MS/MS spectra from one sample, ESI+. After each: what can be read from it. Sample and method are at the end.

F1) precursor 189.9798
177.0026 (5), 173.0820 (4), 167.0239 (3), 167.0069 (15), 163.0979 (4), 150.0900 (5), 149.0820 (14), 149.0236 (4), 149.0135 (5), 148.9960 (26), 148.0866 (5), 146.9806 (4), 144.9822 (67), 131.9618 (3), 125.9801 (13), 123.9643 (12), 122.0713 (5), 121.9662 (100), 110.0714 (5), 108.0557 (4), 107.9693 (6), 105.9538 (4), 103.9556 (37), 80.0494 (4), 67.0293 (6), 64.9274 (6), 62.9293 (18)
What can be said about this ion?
Reads as inorganic or metal-containing ion. This scan alone may not settle the call. Observed at 330 s.

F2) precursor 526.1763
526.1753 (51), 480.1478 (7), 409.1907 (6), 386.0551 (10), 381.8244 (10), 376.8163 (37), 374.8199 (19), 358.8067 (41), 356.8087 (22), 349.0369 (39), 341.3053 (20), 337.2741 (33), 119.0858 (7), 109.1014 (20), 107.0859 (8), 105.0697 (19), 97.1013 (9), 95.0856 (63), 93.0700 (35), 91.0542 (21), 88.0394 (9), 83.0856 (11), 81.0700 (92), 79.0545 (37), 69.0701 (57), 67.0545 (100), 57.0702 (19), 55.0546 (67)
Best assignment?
Ranked ion formulas (unconfirmed): C20H32NO15+ (65% of fragment height). Assuming C20H32NO15+: assigned ions: 119.0858 C9H11+, 109.1014 C8H13+, 107.0859 C8H11+, 105.0697 C8H9+, 97.1013 C7H13+, 95.0856 C7H11+, 93.0700 C7H9+, 91.0542 C7H7+, 88.0394 C3H6NO2+, 83.0856 C6H11+, 81.0700 C6H9+, 79.0545 C6H7+, 69.0701 C5H9+, 67.0545 C5H7+, 57.0702 C4H9+, 55.0546 C4H7+. Observed at 352 s.

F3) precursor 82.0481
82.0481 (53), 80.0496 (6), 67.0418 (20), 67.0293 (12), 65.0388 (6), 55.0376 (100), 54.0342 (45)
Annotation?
Neutral losses: HCN to 55.0376. Observed at 324 s.

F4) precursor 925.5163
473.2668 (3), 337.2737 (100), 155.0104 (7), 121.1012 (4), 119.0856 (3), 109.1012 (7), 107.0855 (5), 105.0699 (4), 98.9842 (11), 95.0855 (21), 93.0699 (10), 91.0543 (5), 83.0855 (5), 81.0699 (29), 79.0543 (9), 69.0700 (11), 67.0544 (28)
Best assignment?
Ion formula probably C45H83O15P2+. Observed at 338 s.
Peak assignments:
67.0544 C5H7+
69.0700 C5H9+
79.0543 C6H7+
81.0699 C6H9+
83.0855 C6H11+
91.0543 C7H7+
93.0699 C7H9+
95.0855 C7H11+
98.9842 H4O4P+
105.0699 C8H9+
107.0855 C8H11+
109.1012 C8H13+
121.1012 C9H13+
155.0104 C3H8O5P+
337.2737 C21H37O3+
Structure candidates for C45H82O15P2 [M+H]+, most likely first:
CCCCCC=CCC=CCCCCCCCC(=O)OCC(O)COP(=O)(O)OCC(O)COP(=O)(O)OCC(O)COC(=O)CCCCCCCC=CCC=CCCCCC: 0.30
something else: 0.70

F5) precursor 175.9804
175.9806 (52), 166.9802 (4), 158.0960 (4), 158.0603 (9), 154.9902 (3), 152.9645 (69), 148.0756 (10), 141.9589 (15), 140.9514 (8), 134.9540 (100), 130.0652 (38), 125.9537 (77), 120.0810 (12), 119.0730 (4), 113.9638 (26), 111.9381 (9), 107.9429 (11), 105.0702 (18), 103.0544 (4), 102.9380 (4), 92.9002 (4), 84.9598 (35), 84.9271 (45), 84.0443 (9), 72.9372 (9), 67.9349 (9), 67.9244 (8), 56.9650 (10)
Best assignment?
Reads as inorganic or metal-containing ion. Observed at 356 s.

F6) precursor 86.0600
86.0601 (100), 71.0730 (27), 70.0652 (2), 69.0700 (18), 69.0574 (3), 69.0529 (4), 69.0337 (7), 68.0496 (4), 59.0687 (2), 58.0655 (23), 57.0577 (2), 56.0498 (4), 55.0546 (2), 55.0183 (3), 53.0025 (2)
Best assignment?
C4H8NO+; most likely C4H7NO as [M+H]+. No structure assigned. Observed at 321 s.

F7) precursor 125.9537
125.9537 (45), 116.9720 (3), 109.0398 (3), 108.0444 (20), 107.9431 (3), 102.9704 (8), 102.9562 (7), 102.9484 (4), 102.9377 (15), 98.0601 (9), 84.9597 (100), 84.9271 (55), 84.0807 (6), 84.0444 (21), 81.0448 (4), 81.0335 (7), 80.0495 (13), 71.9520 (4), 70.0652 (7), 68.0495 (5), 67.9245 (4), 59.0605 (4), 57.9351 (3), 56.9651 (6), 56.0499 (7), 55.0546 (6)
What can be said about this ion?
Reads as inorganic or metal-containing ion. Observed at 351 s.

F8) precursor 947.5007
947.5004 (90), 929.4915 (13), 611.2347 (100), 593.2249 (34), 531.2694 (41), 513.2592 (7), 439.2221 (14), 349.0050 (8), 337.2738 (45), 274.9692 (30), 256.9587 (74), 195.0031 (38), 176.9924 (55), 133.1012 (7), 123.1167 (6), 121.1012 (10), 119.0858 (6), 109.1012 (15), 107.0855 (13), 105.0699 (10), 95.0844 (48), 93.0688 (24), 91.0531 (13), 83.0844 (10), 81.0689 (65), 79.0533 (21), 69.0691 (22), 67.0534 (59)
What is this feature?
[M+Na]+ of C45H82O15P2; probably CCCCCC=CCC=CCCCCCCCC(=O)OCC(O)COP(=O)(O)OCC(O)COP(=O)(O)OCC(O)COC(=O)CCCCCCCC=CCC=CCCCCC or a near isomer. Observed at 337 s.
Peak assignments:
67.0534 C5H7+
69.0691 C5H9+
105.0699 C8H9+
107.0855 C8H11+
109.1012 C8H13+
119.0858 C9H11+
121.1012 C9H13+
123.1167 C9H15+
133.1012 C10H13+
176.9924 C3H7NaO5P+
195.0031 C3H9NaO6P+
256.9587 C3H8NaO8P2+
274.9692 C3H10NaO9P2+
337.2738 C21H37O3+
531.2694 C24H45NaO9P+
593.2249 C24H44NaO11P2+
611.2347 C24H46NaO12P2+
929.4915 C45H80NaO14P2+
947.5004 C45H82NaO15P2+ (precursor)
Structure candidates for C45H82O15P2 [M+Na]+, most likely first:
CCCCCC=CCC=CCCCCCCCC(=O)OCC(O)COP(=O)(O)OCC(O)COP(=O)(O)OCC(O)COC(=O)CCCCCCCC=CCC=CCCCCC: 0.77
something else: 0.23

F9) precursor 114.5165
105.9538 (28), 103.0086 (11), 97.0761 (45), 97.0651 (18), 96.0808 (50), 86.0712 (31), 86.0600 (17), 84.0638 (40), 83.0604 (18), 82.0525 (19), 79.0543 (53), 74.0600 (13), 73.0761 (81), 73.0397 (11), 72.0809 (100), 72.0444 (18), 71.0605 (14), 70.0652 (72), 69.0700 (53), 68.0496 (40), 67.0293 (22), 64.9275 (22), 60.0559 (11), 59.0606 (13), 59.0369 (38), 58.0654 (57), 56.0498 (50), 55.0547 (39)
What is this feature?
No annotation. Observed at 330 s.

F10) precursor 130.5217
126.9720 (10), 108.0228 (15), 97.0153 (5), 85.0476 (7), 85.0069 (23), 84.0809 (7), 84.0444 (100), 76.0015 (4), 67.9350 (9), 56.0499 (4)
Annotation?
No annotation. Observed at 349 s.

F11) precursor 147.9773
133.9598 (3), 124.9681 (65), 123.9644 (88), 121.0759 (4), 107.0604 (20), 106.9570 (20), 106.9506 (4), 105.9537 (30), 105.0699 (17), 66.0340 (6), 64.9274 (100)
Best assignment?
Reads as inorganic or metal-containing ion. Observed at 332 s.

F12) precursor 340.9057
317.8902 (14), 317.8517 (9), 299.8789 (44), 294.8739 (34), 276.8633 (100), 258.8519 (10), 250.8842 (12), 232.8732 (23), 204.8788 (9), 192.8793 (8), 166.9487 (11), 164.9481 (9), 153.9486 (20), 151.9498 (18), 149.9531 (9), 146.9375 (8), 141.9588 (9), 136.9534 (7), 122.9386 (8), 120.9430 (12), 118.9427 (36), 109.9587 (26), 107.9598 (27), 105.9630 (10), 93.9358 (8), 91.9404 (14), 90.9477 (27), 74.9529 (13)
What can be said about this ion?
Reads as inorganic or metal-containing ion. Observed at 353 s.

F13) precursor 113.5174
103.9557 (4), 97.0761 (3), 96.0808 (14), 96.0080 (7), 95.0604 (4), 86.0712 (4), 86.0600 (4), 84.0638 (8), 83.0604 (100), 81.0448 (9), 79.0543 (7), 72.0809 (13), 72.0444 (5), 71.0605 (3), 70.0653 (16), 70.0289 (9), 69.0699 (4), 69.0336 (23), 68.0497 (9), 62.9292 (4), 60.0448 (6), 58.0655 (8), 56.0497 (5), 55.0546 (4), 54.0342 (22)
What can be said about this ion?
Unknown. Observed at 318 s.

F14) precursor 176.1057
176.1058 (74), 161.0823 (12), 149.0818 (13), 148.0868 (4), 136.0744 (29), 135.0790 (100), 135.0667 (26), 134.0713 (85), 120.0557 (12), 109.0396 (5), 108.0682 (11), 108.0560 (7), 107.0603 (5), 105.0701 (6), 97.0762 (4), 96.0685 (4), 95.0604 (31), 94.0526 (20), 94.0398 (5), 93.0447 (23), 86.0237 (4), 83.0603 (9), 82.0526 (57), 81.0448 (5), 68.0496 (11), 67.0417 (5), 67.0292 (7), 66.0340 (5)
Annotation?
Low-mass fragments fit 161.0823 C8H9N4+, 149.0818 C7H9N4+, 135.0667 C6H7N4+, 134.0713 C7H8N3+, 120.0557 C6H6N3+, 108.0560 C5H6N3+, 107.0603 C6H7N2+, 105.0701 C8H9+, 68.0496 C4H6N+. Observed at 328 s.

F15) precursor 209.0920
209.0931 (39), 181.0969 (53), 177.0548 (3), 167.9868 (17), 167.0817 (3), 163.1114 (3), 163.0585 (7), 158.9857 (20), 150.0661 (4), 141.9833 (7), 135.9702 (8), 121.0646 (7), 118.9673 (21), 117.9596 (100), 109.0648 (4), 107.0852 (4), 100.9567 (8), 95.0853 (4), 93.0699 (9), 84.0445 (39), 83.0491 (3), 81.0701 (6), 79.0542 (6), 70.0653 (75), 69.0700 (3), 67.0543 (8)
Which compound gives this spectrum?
Ion formula probably C10H13N2O3+. This scan alone may not settle the call. Observed at 342 s.
Peak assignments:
67.0543 C5H7+
70.0653 C4H8N+
79.0542 C6H7+
81.0701 C6H9+
84.0445 C4H6NO+
93.0699 C7H9+
95.0853 C7H11+
107.0852 C8H11+
121.0646 C8H9O+
181.0969 C9H13N2O2+
209.0931 C10H13N2O3+ (precursor)
Structure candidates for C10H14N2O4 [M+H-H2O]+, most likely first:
PyroGlu-Pro, O=C1CCC(C(=O)N2CCCC2C(=O)O)N1: 0.14
something else: 0.86

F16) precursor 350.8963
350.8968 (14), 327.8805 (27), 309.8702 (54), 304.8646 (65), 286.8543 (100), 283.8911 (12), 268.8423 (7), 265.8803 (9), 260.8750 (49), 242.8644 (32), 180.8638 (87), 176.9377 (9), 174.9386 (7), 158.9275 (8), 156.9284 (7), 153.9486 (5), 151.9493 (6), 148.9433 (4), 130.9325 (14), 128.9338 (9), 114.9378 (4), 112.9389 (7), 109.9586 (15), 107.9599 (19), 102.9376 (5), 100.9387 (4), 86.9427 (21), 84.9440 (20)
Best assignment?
Reads as inorganic or metal-containing ion. Observed at 354 s.

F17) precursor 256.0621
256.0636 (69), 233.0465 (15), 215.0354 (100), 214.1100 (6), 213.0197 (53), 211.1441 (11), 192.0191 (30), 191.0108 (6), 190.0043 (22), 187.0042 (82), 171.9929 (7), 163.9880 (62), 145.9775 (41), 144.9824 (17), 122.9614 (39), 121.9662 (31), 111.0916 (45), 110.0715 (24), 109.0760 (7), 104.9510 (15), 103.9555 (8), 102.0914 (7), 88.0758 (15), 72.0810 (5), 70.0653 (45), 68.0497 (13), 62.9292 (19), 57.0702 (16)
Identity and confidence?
Reads as iron adduct ion (FeC8H16N4O2+). Observed at 312 s.

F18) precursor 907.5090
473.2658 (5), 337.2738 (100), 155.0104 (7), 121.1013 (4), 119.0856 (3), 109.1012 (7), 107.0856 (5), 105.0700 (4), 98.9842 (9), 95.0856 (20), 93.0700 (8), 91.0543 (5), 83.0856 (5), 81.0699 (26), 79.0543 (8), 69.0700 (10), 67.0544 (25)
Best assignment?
Low-mass fragments fit 109.1012 C8H13+, 95.0856 C7H11+, 93.0700 C7H9+, 91.0543 C7H7+, 83.0856 C6H11+, 81.0699 C6H9+, 79.0543 C6H7+, 69.0700 C5H9+, 67.0544 C5H7+. Observed at 339 s.

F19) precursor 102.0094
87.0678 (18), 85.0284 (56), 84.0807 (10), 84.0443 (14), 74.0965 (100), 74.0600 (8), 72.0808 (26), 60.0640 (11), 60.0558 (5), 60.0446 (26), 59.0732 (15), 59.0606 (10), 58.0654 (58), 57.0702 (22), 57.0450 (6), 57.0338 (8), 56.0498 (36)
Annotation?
Not annotated. Observed at 338 s.

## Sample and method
Acquired on: Q Exactive
Run type: blank
Method: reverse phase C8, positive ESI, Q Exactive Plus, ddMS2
Study: Mice GIMap Large-Intestine Positive
